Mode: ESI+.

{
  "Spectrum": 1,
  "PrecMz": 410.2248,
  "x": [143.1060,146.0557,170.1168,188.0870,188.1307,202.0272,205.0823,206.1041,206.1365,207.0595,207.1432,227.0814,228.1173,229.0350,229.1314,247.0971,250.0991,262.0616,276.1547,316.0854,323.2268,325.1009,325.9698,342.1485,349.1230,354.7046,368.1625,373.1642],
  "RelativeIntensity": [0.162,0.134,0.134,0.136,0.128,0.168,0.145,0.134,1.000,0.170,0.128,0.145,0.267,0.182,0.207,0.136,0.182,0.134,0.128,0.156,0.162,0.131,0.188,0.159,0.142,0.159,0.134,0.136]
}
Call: Ion formula probably C24H29FN3O2+. Estimated probability 0.57. Retention 1.0 min.
Annotated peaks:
143.1060 C8H15O2+
170.1168 C9H16NO2+
188.0870 C12H11FN+
207.0595 C15H8F+
227.0814 C13H11N2O2+
228.1173 C15H15FN+
229.1314 C14H17N2O+

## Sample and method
Organism: Homo sapiens
Mass spectrometer: maXis
Study design: Molecular traces left on hands and phones were sampled from volunteers, repeated 4 months after a first collection. The study asks how stable personal skin and lifestyle chemistry is on hands and phones over time.
Material: hand skin swab
Method: maXis Impact, ESI positive
Extract: ethanol-water (1:1)
Time: 4 months after first collection (Time2)
Dataset: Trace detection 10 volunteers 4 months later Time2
